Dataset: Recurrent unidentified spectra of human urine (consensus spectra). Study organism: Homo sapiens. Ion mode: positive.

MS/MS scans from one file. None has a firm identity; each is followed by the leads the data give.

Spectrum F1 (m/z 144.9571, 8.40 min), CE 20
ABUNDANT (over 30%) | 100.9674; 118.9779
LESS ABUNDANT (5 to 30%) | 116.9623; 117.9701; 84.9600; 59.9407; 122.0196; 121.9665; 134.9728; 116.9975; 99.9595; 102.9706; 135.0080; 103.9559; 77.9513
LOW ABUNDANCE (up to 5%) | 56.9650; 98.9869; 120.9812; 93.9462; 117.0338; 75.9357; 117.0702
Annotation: Likely inorganic or metal-containing ion.

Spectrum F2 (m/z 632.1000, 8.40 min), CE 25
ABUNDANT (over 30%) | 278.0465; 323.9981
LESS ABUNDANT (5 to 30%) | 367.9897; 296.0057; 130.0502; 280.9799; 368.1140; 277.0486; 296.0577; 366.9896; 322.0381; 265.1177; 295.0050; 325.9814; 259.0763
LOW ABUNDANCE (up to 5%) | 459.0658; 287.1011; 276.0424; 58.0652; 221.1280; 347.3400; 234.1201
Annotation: Low-mass fragments fit 130.0502 C5H8NO3+.

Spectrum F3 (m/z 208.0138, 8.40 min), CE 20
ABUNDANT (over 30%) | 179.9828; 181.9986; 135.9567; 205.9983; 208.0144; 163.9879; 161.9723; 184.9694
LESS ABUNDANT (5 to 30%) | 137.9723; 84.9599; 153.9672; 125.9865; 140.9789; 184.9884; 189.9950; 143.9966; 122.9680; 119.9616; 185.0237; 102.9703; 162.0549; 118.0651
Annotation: Likely inorganic or metal-containing ion.

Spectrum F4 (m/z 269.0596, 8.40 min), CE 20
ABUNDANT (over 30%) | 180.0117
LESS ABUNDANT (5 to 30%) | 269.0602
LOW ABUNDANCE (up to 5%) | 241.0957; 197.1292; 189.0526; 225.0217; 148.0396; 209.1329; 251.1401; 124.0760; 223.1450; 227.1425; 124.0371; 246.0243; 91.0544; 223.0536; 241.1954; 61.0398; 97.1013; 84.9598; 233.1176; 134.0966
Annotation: Formula candidates: C11H13N2O4S+ (score 0.87, explains 53%). Top candidate: [M+H]+ of C11H12N2O4S.

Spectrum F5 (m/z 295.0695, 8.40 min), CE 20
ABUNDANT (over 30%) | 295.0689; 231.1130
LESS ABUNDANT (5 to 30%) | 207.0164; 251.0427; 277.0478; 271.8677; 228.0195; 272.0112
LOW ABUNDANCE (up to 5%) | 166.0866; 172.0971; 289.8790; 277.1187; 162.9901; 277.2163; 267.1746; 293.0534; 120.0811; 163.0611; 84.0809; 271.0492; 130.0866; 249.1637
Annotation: Low-mass fragments fit 172.0971 C8H14NO3+, 120.0811 C8H10N+, 84.0809 C5H10N+.

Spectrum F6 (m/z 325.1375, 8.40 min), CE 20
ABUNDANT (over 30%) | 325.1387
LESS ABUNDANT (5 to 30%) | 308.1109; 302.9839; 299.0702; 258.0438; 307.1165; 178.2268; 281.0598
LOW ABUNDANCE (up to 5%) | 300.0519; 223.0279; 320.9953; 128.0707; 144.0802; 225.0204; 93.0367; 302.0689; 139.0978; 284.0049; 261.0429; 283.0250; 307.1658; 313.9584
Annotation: Precursor loses NH3 to 308.1109. Low-mass fragments fit 139.0978 C6H11N4+, 128.0707 C6H10NO2+.

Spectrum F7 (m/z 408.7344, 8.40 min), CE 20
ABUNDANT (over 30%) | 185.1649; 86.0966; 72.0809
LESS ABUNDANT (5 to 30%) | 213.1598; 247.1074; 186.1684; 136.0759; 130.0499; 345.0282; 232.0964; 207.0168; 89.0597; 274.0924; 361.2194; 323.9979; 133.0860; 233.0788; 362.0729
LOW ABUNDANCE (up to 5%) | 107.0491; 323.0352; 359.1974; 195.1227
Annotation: Low-mass fragments fit 136.0759 C8H10NO+, 133.0860 C6H13O3+, 130.0499 C5H8NO3+, 89.0597 C4H9O2+, 86.0966 C5H12N+, 72.0809 C4H10N+. Commonly read as 86.0966 (leucine or isoleucine immonium), though other structures fit.

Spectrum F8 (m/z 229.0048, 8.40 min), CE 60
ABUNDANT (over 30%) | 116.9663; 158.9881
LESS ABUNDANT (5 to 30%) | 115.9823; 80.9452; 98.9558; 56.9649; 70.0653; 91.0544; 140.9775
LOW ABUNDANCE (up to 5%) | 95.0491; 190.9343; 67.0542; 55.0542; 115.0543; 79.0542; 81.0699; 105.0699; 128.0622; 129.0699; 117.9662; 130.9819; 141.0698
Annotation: No confident match or formula.

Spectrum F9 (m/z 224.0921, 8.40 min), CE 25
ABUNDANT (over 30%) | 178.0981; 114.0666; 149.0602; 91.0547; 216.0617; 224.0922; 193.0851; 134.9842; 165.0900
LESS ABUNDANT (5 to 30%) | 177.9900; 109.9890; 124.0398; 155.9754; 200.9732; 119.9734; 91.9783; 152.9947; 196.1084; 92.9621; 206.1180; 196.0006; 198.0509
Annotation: Ion formula probably C11H14NO4+.

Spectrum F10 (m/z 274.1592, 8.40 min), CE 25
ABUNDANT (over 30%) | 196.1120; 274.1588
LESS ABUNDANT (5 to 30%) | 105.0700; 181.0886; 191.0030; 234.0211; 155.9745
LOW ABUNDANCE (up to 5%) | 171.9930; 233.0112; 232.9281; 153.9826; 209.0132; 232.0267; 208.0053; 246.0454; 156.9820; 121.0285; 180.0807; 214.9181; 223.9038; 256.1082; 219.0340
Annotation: Likely formula C20H19N ([M+H]+, ion C20H20N+). This scan alone may not settle the call.
Ranked candidates for C20H19N [M+H]+: N-phenyl-2-(1-phenylethyl)aniline, CC(c1ccccc1)c1ccccc1Nc1ccccc1 36%; CC(c1ccccc1)c1cccc(-c2ccccc2)c1N (in silico) 7%; none of these 57%
Peaks: 105.0700 = C8H9+; 181.0886 = C13H11N+•; 196.1120 = C14H14N+ (loss of C6H6); 274.1588 = C20H20N+ precursor

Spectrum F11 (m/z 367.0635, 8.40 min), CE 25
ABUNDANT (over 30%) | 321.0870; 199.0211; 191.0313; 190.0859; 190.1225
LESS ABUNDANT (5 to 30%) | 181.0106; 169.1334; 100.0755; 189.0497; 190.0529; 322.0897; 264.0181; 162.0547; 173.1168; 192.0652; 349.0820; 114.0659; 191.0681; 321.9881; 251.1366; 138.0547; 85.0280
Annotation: Precursor loses C6H8O6 to 191.0313. Low-mass fragments fit 138.0547 C7H8NO2+, 114.0659 C4H8N3O+, 100.0755 C5H10NO+.

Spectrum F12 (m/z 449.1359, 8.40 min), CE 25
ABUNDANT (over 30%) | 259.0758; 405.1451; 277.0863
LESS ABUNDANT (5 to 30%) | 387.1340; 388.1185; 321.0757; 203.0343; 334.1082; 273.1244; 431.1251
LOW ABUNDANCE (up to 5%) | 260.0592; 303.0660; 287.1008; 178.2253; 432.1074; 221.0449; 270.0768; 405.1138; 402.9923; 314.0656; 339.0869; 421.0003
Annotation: Precursor loses CO2 to 405.1451. Formula candidates: C24H21N2O7+ (score 0.29, explains 92%); C19H26N2NaO7S+ (score 0.15, explains 86%).

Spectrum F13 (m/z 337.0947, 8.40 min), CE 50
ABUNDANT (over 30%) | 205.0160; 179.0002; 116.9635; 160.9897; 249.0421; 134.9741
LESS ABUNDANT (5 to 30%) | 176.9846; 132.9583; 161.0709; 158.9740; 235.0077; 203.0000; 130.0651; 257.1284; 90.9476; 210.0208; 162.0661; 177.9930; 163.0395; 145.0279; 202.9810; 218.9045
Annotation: Low-mass fragments fit 162.0661 C8H8N3O+, 161.0709 C9H9N2O+, 130.0651 C9H8N+.

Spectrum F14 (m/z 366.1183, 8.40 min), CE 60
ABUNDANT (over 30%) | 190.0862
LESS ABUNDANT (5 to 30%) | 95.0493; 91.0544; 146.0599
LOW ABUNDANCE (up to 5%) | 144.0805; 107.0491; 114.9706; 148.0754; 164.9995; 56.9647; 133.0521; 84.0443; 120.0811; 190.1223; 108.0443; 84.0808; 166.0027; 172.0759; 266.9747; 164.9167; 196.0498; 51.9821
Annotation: Likely formula C17H19NO8 ([M+H]+, ion C17H20NO8+).
Peaks: 91.0544 = C7H7+; 95.0493 = C6H7O+; 107.0491 = C7H7O+; 144.0805 = C10H10N+; 146.0599 = C9H8NO+; 148.0754 = C9H10NO+; 190.0862 = C11H12NO2+

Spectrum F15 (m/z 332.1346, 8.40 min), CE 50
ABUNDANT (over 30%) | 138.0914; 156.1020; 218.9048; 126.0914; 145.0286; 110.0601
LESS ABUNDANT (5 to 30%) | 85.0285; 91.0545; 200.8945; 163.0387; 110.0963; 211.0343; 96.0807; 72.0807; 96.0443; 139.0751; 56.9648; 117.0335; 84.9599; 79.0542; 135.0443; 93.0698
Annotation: Ion formula probably C14H22NO8+.
Peaks: 72.0807 = C4H10N+; 79.0542 = C6H7+; 85.0285 = C4H5O2+; 91.0545 = C7H7+; 93.0698 = C7H9+; 96.0443 = C5H6NO+; 96.0807 = C6H10N+; 110.0601 = C6H8NO+; 110.0963 = C7H12N+; 117.0335 = C8H5O+; 126.0914 = C7H12NO+; 135.0443 = C8H7O2+; 138.0914 = C8H12NO+; 139.0751 = C8H11O2+; 145.0286 = C9H5O2+; 156.1020 = C8H14NO2+; 163.0387 = C9H7O3+

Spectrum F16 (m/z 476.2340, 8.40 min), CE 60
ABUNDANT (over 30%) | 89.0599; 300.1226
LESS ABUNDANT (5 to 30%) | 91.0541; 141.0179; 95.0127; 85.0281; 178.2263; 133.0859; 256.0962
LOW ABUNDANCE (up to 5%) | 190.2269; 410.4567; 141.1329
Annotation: Low-mass fragments fit 133.0859 C6H13O3+, 95.0127 C5H3O2+, 91.0541 C7H7+, 89.0599 C4H9O2+, 85.0281 C4H5O2+. Commonly read as 89.0599 (polyethylene glycol unit), though other structures fit.

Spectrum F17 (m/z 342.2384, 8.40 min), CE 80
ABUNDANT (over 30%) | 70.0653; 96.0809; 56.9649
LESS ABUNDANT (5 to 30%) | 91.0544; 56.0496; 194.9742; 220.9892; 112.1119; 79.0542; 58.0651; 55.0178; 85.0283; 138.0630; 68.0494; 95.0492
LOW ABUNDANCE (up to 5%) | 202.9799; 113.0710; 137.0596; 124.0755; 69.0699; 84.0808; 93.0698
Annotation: Ion formula probably C17H32N3O4+. This scan alone may not settle the call.
Peaks: 55.0178 = C3H3O+; 56.0496 = C3H6N+; 58.0651 = C3H8N+; 68.0494 = C4H6N+; 69.0699 = C5H9+; 70.0653 = C4H8N+; 79.0542 = C6H7+; 85.0283 = C4H5O2+; 91.0544 = C7H7+; 95.0492 = C6H7O+; 96.0809 = C6H10N+; 112.1119 = C7H14N+; 113.0710 = C5H9N2O+; 124.0755 = C7H10NO+; 137.0596 = C8H9O2+

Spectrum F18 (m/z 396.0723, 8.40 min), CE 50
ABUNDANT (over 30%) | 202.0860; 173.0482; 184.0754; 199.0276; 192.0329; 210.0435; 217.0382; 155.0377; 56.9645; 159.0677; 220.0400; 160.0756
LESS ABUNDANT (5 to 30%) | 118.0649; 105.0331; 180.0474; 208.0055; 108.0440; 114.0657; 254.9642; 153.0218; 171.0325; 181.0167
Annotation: Precursor loses C6H8O6 to 220.0400. Low-mass fragments fit 160.0756 C10H10NO+, 118.0649 C8H8N+.

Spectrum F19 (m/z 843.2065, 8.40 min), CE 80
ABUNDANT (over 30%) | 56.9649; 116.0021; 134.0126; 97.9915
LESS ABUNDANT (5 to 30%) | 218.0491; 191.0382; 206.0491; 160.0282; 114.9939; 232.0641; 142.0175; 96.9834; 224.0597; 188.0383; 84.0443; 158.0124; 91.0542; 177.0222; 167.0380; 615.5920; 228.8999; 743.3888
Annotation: Low-mass fragments fit 91.0542 C7H7+, 84.0443 C4H6NO+.

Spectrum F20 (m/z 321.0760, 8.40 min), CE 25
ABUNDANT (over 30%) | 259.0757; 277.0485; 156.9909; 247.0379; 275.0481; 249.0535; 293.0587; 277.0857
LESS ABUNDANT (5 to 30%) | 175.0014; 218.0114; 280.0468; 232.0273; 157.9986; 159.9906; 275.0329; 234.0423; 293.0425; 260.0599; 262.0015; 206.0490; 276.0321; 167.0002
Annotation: Precursor loses CO2 to 277.0857, C3H9N to 262.0015.

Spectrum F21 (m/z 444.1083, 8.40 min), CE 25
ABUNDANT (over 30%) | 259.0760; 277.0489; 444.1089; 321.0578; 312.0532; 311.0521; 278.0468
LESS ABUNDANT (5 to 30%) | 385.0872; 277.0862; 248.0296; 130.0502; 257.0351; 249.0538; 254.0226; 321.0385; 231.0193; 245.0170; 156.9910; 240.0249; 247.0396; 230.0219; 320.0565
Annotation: Low-mass fragments fit 130.0502 C5H8NO3+.

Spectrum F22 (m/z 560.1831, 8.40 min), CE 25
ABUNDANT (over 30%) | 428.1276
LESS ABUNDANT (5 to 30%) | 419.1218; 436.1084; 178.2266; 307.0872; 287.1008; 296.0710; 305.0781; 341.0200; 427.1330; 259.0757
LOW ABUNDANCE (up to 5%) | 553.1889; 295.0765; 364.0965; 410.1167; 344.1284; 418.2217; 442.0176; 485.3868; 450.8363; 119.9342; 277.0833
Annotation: Formula candidates: C28H31N3NaO6S+ (score 0.12, explains 79%).
